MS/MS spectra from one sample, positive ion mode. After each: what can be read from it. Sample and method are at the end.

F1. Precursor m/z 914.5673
(70.0655, 51) C4H8N+,
(72.0811, 100) C4H10N+,
(84.0445, 22) C4H6NO+,
(84.0810, 28) C5H10N+,
(86.0965, 51) C5H12N+,
(101.0712, 20) C4H9N2O+,
(129.1022, 42),
(147.1131, 22) C6H15N2O2+,
(171.1134, 9) C8H15N2O2+,
(184.1097, 9),
(185.0928, 11) C8H13N2O3+,
(212.1033, 26) C9H14N3O3+,
(213.0875, 12) C9H13N2O4+,
(228.1362, 9),
(230.1125, 16) C7H14N6O3+•,
(294.1441, 19),
(311.1707, 25),
(312.1554, 8) C14H22N3O5+
Assignment: Best ion formula, uncertain: C41H76N11O12+. Estimated probability 0.69. Retention time: 157 s.

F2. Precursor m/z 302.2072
(69.0702, 3),
(70.0655, 5) C4H8N+,
(75.0556, 14) C2H7N2O+,
(86.0966, 86) C5H12N+,
(87.0999, 3),
(110.0714, 3),
(129.1024, 2),
(132.1020, 13) C6H14NO2+,
(143.1181, 100) C7H15N2O+,
(144.1218, 3),
(171.1129, 19) C8H15N2O2+,
(189.1235, 4)
Assignment: [M+H]+ of C14H27N3O4; a weak lead is Gly-Leu-Ile, CCC(C)C(NC(=O)C(CC(C)C)NC(=O)CN)C(=O)O or something close to it. Estimated probability 0.50. Retention time: 157 s.
Candidates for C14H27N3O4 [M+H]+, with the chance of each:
Gly-Ile-Ile, CCC(C)C(NC(=O)C(NC(=O)CN)C(C)CC)C(=O)O 17%
Gly-Leu-Ile, CCC(C)C(NC(=O)C(CC(C)C)NC(=O)CN)C(=O)O 5%
Gly-Ile-Leu, CCC(C)C(NC(=O)CN)C(=O)NC(CC(C)C)C(=O)O 4%
not listed 74%

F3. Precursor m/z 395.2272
(56.0500, 16) C3H6N+,
(70.0655, 78) C4H8N+,
(72.0811, 79) C4H10N+,
(74.0604, 46) C3H8NO+,
(84.0446, 28) C4H6NO+,
(84.0810, 30) C5H10N+,
(86.0966, 100) C5H12N+,
(102.0550, 14) C4H8NO2+,
(110.0714, 34) C5H8N3+,
(120.0809, 38) C8H10N+,
(123.0531, 11) C4H8N2NaO+,
(129.1024, 57),
(136.0760, 16) C8H10NO+,
(143.1182, 9) C7H15N2O+,
(169.0589, 20) C5H10N2NaO3+,
(217.1346, 11) C13H17N2O+,
(282.1425, 58) C11H21N3NaO4+,
(395.2269, 89) C17H32N4NaO5+ (precursor)
Assignment: Best ion formula, uncertain: C17H32N4NaO5+. Estimated probability 0.69. Retention time: 159 s.

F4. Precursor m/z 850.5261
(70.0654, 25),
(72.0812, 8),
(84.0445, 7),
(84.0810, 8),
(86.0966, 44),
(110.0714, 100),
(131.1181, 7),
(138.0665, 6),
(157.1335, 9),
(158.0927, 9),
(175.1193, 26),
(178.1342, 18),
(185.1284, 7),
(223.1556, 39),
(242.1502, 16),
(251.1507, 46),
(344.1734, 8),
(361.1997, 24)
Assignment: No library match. Formula: undetermined. Low-mass fragments fit 158.0927 C6H12N3O2+, 157.1335 C8H17N2O+, 138.0665 C6H8N3O+, 131.1181 C6H15N2O+, 110.0714 C5H8N3+, 86.0966 C5H12N+, 84.0810 C5H10N+, 84.0445 C4H6NO+, 72.0812 C4H10N+, 70.0654 C4H8N+. Retention time: 159 s.

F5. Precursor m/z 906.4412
(70.0654, 32) C4H8N+,
(72.0811, 11) C4H10N+,
(74.0603, 10) C3H8NO+,
(84.0446, 9) C4H6NO+,
(86.0965, 99) C5H12N+,
(102.0553, 36) C4H8NO2+,
(110.0711, 26) C5H8N3+,
(129.1024, 11),
(141.0659, 13) C6H9N2O2+,
(159.0766, 28) C6H11N2O3+,
(173.1285, 100) C8H17N2O2+,
(183.1137, 8) C9H15N2O2+,
(197.1286, 10) C10H17N2O2+,
(201.1235, 57) C9H17N2O3+,
(203.1032, 8) C8H15N2O4+,
(215.1395, 27) C10H19N2O3+,
(256.0919, 12) C8H12N6O4+•,
(274.1026, 8)
Assignment: C37H64N9O17+; most likely C37H63N9O17 as [M+H]+. No structure assigned. Estimated probability 0.76. Retention time: 160 s.

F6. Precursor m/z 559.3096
(70.0655, 54) C4H8N+,
(72.0812, 31) C4H10N+,
(84.0446, 34) C4H6NO+,
(84.0810, 16) C5H10N+,
(86.0966, 100) C5H12N+,
(90.0551, 8) C3H8NO2+,
(101.0711, 62) C4H9N2O+,
(102.0551, 9) C4H8NO2+,
(110.0713, 8) C5H8N3+,
(129.1023, 17),
(136.0758, 7) C8H10NO+,
(183.1128, 8) C9H15N2O2+,
(196.1447, 7) C10H18N3O+,
(197.1285, 14) C10H17N2O2+,
(201.1235, 72) C9H17N2O3+,
(229.1188, 24) C10H17N2O4+,
(313.1866, 9),
(357.1766, 18) C15H25N4O6+
Assignment: C24H43N6O9+; most likely C24H42N6O9 as [M+H]+. No structure assigned. Estimated probability 0.80. Retention time: 160 s.
Candidates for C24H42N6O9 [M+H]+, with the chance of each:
CC(C)CC(NC(=O)C(N)CC(=O)O)C(=O)NC(CCC(N)=O)C(=O)NC(CC(C)C)C(=O)NC(C)C(=O)O (in silico) 10%
not listed 90%

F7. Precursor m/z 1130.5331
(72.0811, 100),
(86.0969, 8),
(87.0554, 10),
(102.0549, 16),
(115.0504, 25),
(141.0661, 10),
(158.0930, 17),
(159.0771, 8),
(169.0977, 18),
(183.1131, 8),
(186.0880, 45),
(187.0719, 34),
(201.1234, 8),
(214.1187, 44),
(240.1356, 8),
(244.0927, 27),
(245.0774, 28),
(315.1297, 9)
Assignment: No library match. Formula: undetermined. Low-mass fragments fit 169.0977 C8H13N2O2+, 159.0771 C6H11N2O3+, 141.0661 C6H9N2O2+, 115.0504 C4H7N2O2+, 102.0549 C4H8NO2+, 87.0554 C3H7N2O+, 86.0969 C5H12N+, 72.0811 C4H10N+. Retention time: 160 s.

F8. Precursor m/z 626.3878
(70.0655, 49) C4H8N+,
(72.0811, 15) C4H10N+,
(84.0446, 10) C4H6NO+,
(84.0810, 27) C5H10N+,
(86.0966, 38) C5H12N+,
(101.0709, 7) C4H9N2O+,
(102.0552, 5) C4H8NO2+,
(110.0714, 11) C5H8N3+,
(120.0808, 11) C8H10N+,
(129.1024, 100),
(169.0972, 5) C8H13N2O2+,
(169.1337, 31) C9H17N2O+,
(186.1239, 58) C8H16N3O2+,
(197.1289, 20) C10H17N2O2+,
(207.1125, 7) C11H15N2O2+,
(215.1394, 8) C10H19N2O3+,
(281.1612, 6) C13H21N4O3+,
(328.2239, 9)
Assignment: Best ion formula, uncertain: C29H52N7O8+. Estimated probability 0.75. Retention time: 161 s.

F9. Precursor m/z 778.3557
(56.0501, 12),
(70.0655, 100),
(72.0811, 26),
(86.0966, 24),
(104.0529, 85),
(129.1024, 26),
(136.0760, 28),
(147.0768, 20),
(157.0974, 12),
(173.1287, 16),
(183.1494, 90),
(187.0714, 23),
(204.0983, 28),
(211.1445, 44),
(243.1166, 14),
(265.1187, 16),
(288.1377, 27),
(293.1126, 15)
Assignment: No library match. Formula: undetermined. Low-mass fragments fit 173.1287 C8H17N2O2+, 157.0974 C7H13N2O2+, 147.0768 C5H11N2O3+, 136.0760 C8H10NO+, 86.0966 C5H12N+, 72.0811 C4H10N+, 70.0655 C4H8N+, 56.0501 C3H6N+. Retention time: 161 s.

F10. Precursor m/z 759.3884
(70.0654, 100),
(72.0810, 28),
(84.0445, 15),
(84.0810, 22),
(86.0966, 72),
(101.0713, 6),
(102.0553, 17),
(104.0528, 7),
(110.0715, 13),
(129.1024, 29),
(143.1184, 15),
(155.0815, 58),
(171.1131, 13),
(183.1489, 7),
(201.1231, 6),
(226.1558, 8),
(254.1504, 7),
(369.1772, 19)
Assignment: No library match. Formula: undetermined. Low-mass fragments fit 171.1131 C8H15N2O2+, 155.0815 C7H11N2O2+, 143.1184 C7H15N2O+, 110.0715 C5H8N3+, 102.0553 C4H8NO2+, 101.0713 C4H9N2O+, 86.0966 C5H12N+, 84.0810 C5H10N+, 84.0445 C4H6NO+, 72.0810 C4H10N+, 70.0654 C4H8N+. Retention time: 162 s.

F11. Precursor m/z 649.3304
(70.0655, 54) C4H8N+,
(72.0811, 100) C4H10N+,
(84.0446, 13) C4H6NO+,
(84.0810, 13) C5H10N+,
(86.0966, 42) C5H12N+,
(87.0554, 9) C3H7N2O+,
(110.0715, 11) C5H8N3+,
(120.0809, 46) C8H10N+,
(129.1024, 31),
(157.0974, 14) C7H13N2O2+,
(169.0976, 9) C8H13N2O2+,
(172.0718, 15) C6H10N3O3+,
(177.1027, 6) C10H13N2O+,
(187.1075, 7) C8H15N2O3+,
(214.1174, 9),
(223.1081, 10) C11H15N2O3+,
(271.1407, 8),
(319.1401, 14)
Assignment: C29H45N8O9+; most likely C29H44N8O9 as [M+H]+. No structure assigned. Estimated probability 0.84. Retention time: 163 s.

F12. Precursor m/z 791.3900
(70.0655, 100) C4H8N+,
(72.0811, 16) C4H10N+,
(84.0445, 11) C4H6NO+,
(86.0965, 45) C5H12N+,
(102.0550, 7) C4H8NO2+,
(110.0714, 12) C5H8N3+,
(120.0812, 8) C8H10N+,
(129.1024, 14),
(136.0758, 24) C8H10NO+,
(183.1494, 72) C10H19N2O+,
(186.1239, 21) C8H16N3O2+,
(187.0712, 9) C7H11N2O4+,
(211.1443, 31) C11H19N2O2+,
(214.1193, 11) C9H16N3O3+,
(265.1180, 13) C13H17N2O4+,
(293.1141, 12),
(374.2072, 7) C20H28N3O4+,
(578.2833, 7) C27H40N5O9+
Assignment: C36H55N8O12+; most likely C36H54N8O12 as [M+H]+. No structure assigned. Estimated probability 0.81. Retention time: 163 s.

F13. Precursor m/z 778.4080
(70.0655, 100) C4H8N+,
(72.0811, 18) C4H10N+,
(84.0810, 10) C5H10N+,
(86.0965, 31) C5H12N+,
(104.0529, 26),
(129.1024, 17),
(136.0759, 31) C8H10NO+,
(173.1290, 17) C8H17N2O2+,
(183.1494, 82) C10H19N2O+,
(187.0720, 15),
(201.1239, 9) C9H17N2O3+,
(204.0980, 9) C7H14N3O4+,
(211.1443, 45) C11H19N2O2+,
(265.1183, 17) C13H17N2O4+,
(288.1384, 9),
(293.1134, 17) C14H17N2O5+,
(374.2072, 9) C20H28N3O4+,
(578.2866, 9)
Assignment: Best ion formula, uncertain: C35H56N9O11+. Another ion of the same compound would help confirm this. Estimated probability 0.65. Retention time: 163 s.

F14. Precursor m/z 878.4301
(70.0655, 100) C4H8N+,
(72.0811, 22) C4H10N+,
(74.0603, 8) C3H8NO+,
(84.0810, 26) C5H10N+,
(86.0966, 52) C5H12N+,
(87.0554, 6) C3H7N2O+,
(110.0713, 7) C5H8N3+,
(129.1022, 39),
(136.0758, 100) C8H10NO+,
(183.1493, 7) C10H19N2O+,
(185.0923, 17) C8H13N2O3+,
(193.0974, 20) C10H13N2O2+,
(195.0765, 7) C9H11N2O3+,
(201.1230, 7) C9H17N2O3+,
(213.0874, 28) C9H13N2O4+,
(278.1133, 9) C13H16N3O4+,
(314.1341, 22) C13H20N3O6+,
(431.2147, 26)
Assignment: C39H60N9O14+; most likely C39H59N9O14 as [M+H]+. No structure assigned. Estimated probability 0.74. Retention time: 163 s.

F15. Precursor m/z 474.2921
(70.0655, 43) C4H8N+,
(72.0811, 27) C4H10N+,
(74.0604, 11) C3H8NO+,
(84.0445, 12) C4H6NO+,
(84.0809, 38) C5H10N+,
(86.0966, 100) C5H12N+,
(110.0714, 13) C5H8N3+,
(120.0810, 11) C8H10N+,
(129.1023, 63),
(130.0866, 6) C6H12NO2+,
(136.0759, 8) C8H10NO+,
(147.1127, 9) C6H15N2O2+,
(201.1239, 7) C9H17N2O3+,
(226.1189, 8) C10H16N3O3+,
(230.1139, 8) C9H16N3O4+,
(244.1292, 7) C10H18N3O4+,
(246.1812, 9) C11H24N3O3+,
(474.2927, 10) C21H40N5O7+ (precursor)
Assignment: C21H40N5O7+; most likely C21H39N5O7 as [M+H]+. No structure assigned. Estimated probability 0.88. Retention time: 165 s.
Candidates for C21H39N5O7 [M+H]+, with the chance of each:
CC(C)CC(N)C(=O)NC(CC(=O)O)C(=O)NC(CCCCN)C(=O)NC(C(=O)O)C(C)C (in silico) 5%
CC(C)CC(N)C(=O)NC(CC(=O)O)C(=O)NC(C(=O)NC(CCCCN)C(=O)O)C(C)C (in silico) 5%
not listed 90%

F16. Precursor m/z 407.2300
(70.0655, 58) C4H8N+,
(72.0811, 23) C4H10N+,
(83.0605, 8) C4H7N2+,
(84.0446, 19) C4H6NO+,
(84.0809, 18) C5H10N+,
(86.0966, 100) C5H12N+,
(110.0715, 15) C5H8N3+,
(120.0809, 49) C8H10N+,
(129.0659, 15) C5H9N2O2+,
(129.1023, 21),
(130.0863, 6) C6H12NO2+,
(136.0758, 6) C8H10NO+,
(166.0865, 35) C9H12NO2+,
(196.1446, 33) C10H18N3O+,
(197.1288, 24) C10H17N2O2+,
(214.1551, 17) C10H20N3O2+,
(224.1399, 8) C11H18N3O2+,
(389.2182, 7) C20H29N4O4+ loss of H2O
Assignment: [M+H]+ of C20H30N4O5; a weak lead is Gln-Ile-Phe, CCC(C)C(NC(=O)C(N)CCC(N)=O)C(=O)NC(Cc1ccccc1)C(=O)O or something close to it. Likely class: Polypeptides. Estimated probability 0.52. Retention time: 166 s.
Candidates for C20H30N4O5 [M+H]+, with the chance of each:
Gln-Ile-Phe, CCC(C)C(NC(=O)C(N)CCC(N)=O)C(=O)NC(Cc1ccccc1)C(=O)O 26%
Gln-Leu-Phe, CC(C)CC(NC(=O)C(N)CCC(N)=O)C(=O)NC(Cc1ccccc1)C(=O)O 8%
not listed 66%

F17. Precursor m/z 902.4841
(70.0655, 88) C4H8N+,
(86.0966, 100) C5H12N+,
(102.0553, 22) C4H8NO2+,
(173.0923, 45) C7H13N2O3+,
(185.0920, 37) C8H13N2O3+,
(185.1285, 27) C9H17N2O2+,
(197.1288, 37) C10H17N2O2+,
(201.0874, 25) C8H13N2O4+,
(215.1390, 47) C10H19N2O3+,
(225.1241, 20) C11H17N2O3+,
(241.1550, 20) C12H21N2O3+,
(286.1768, 26),
(304.1502, 69) C12H22N3O6+,
(308.1606, 31) C15H22N3O4+,
(314.1713, 22) C14H24N3O5+,
(326.1714, 34),
(375.1876, 29),
(397.2094, 30)
Assignment: Best ion formula, uncertain: C39H68N9O15+. Estimated probability 0.66. Retention time: 166 s.

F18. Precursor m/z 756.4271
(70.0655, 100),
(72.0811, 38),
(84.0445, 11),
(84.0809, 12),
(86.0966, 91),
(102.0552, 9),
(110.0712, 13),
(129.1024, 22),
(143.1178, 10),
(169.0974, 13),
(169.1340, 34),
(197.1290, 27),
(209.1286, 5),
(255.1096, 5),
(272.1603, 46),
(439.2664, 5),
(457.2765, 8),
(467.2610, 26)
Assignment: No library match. Formula candidates: C37H62N3O13+ 0.18. Low-mass fragments fit 169.1340 C9H17N2O+, 169.0974 C8H13N2O2+, 143.1178 C7H15N2O+, 110.0712 C5H8N3+, 102.0552 C4H8NO2+, 86.0966 C5H12N+, 84.0809 C5H10N+, 84.0445 C4H6NO+, 72.0811 C4H10N+, 70.0655 C4H8N+. Retention time: 168 s.

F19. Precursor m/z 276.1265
(76.0219, 12) C2H6NS+,
(86.0061, 22) C3H4NS+,
(86.9900, 13) C3H3OS+,
(93.0699, 21) C7H9+,
(97.0107, 35) C5H5S+,
(109.1014, 24) C8H13+,
(132.0115, 41) C4H6NO2S+,
(135.0805, 12) C9H11O+,
(137.0962, 13) C9H13O+,
(151.0578, 11) C9H11S+,
(154.1228, 37) C9H16NO+,
(172.1334, 17) C9H18NO2+,
(195.0840, 18) C11H15OS+ loss of CH7NO3,
(212.1105, 53) C11H18NOS+ loss of CH2O2 + H2O,
(230.1211, 35) C11H20NO2S+ loss of CH2O2,
(258.1159, 27) C12H20NO3S+ loss of H2O,
(259.0995, 15) C12H19O4S+ loss of NH3,
(276.1264, 100) C12H22NO4S+ (precursor)
Assignment: Tentatively 2-(7-carboxyheptyl)-1,3-thiazolidine-4-carboxylic acid, O=C(O)CCCCCCCC1NC(C(=O)O)CS1 (C12H21NO4S, [M+H]+). Estimated probability 0.68. Retention time: 168 s.
Candidates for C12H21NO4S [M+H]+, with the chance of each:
2-(7-carboxyheptyl)-1,3-thiazolidine-4-carboxylic acid, O=C(O)CCCCCCCC1NC(C(=O)O)CS1 68%
not listed 32%

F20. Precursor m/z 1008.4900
(70.0655, 96) C4H8N+,
(72.0812, 100) C4H10N+,
(86.0968, 8) C5H12N+,
(110.0714, 8) C5H8N3+,
(136.0761, 12) C8H10NO+,
(171.1493, 11) C9H19N2O+,
(173.1288, 8) C8H17N2O2+,
(182.0820, 30) C9H12NO3+,
(187.1081, 25) C8H15N2O3+,
(199.1443, 13) C10H19N2O2+,
(201.1240, 12) C9H17N2O3+,
(217.0826, 9),
(229.1197, 21) C11H13N6+,
(279.1337, 58) C14H19N2O4+,
(286.1042, 47),
(298.1399, 9) C13H20N3O5+,
(304.1141, 22) C11H18N3O7+,
(385.1720, 34)
Assignment: Best ion formula, uncertain: C45H70N9O17+. Estimated probability 0.69. Retention time: 168 s.

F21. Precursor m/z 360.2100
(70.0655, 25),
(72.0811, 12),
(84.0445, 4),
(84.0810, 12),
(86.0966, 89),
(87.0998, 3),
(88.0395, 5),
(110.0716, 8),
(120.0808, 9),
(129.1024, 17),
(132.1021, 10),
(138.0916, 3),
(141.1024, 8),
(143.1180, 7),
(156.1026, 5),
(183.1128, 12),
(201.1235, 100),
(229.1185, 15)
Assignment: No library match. Formula: undetermined. Low-mass fragments fit 156.1026 C8H14NO2+, 143.1180 C7H15N2O+, 141.1024 C7H13N2O+, 132.1021 C6H14NO2+, 120.0808 C8H10N+, 110.0716 C5H8N3+, 86.0966 C5H12N+, 84.0810 C5H10N+, 72.0811 C4H10N+, 70.0655 C4H8N+. Retention time: 168 s.

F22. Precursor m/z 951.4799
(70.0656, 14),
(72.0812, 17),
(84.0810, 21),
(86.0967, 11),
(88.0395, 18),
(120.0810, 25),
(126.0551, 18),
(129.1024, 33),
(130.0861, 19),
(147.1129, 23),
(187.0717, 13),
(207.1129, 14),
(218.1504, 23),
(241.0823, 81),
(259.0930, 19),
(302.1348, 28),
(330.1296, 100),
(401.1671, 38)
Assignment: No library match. Formula: undetermined. Low-mass fragments fit 147.1129 C6H15N2O2+, 130.0861 C6H12NO2+, 126.0551 C6H8NO2+, 120.0810 C8H10N+, 88.0395 C3H6NO2+, 86.0967 C5H12N+, 84.0810 C5H10N+, 72.0812 C4H10N+, 70.0656 C4H8N+. Retention time: 169 s.

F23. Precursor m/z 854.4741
(70.0655, 100) C4H8N+,
(72.0811, 20) C4H10N+,
(84.0443, 40) C4H6NO+,
(84.0810, 11) C5H10N+,
(86.0967, 96) C5H12N+,
(89.0709, 10) C3H9N2O+,
(101.0710, 38) C4H9N2O+,
(110.0714, 18) C5H8N3+,
(129.0657, 22) C5H9N2O2+,
(129.1023, 20),
(155.0816, 20) C7H11N2O2+,
(187.1081, 30) C8H15N2O3+,
(197.1288, 22) C10H17N2O2+,
(200.1031, 50) C8H14N3O3+,
(200.1399, 31) C9H18N3O2+,
(226.1194, 20) C10H16N3O3+,
(228.1343, 40) C10H18N3O3+,
(243.1097, 30)
Assignment: C37H64N11O12+; most likely C37H63N11O12 as [M+H]+. No structure assigned. Estimated probability 0.88. Retention time: 169 s.

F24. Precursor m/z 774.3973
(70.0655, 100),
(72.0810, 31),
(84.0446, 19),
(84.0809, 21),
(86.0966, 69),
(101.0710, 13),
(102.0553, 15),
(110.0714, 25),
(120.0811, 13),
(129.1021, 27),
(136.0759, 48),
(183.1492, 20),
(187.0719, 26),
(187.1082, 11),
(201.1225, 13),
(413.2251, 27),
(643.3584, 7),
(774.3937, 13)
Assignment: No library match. Formula: undetermined. Low-mass fragments fit 136.0759 C8H10NO+, 120.0811 C8H10N+, 110.0714 C5H8N3+, 102.0553 C4H8NO2+, 101.0710 C4H9N2O+, 86.0966 C5H12N+, 84.0809 C5H10N+, 84.0446 C4H6NO+, 72.0810 C4H10N+, 70.0655 C4H8N+. Retention time: 169 s.

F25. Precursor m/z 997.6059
(70.0655, 42) C4H8N+,
(72.0810, 12) C4H10N+,
(84.0810, 100) C5H10N+,
(86.0966, 41) C5H12N+,
(129.1024, 40),
(141.1025, 6) C7H13N2O+,
(143.1185, 4) C7H15N2O+,
(169.1336, 6) C9H17N2O+,
(183.1476, 8),
(197.1288, 6) C10H17N2O2+,
(197.1651, 12) C11H21N2O+,
(214.1920, 4),
(228.1346, 5) C10H18N3O3+,
(272.1598, 7),
(330.8941, 3),
(649.7281, 3),
(671.7625, 4),
(880.3974, 4)
Assignment: Best ion formula, uncertain: C45H81N12O13+. Estimated probability 0.57. Retention time: 171 s.

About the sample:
Organism: Mus musculus
Acquired on: Q Exactive
Extract: methanol-water (1:1)
Method: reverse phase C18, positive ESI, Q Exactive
Study: ABX 3D Mouse Plates 1-16
Keywords: 3DMouse
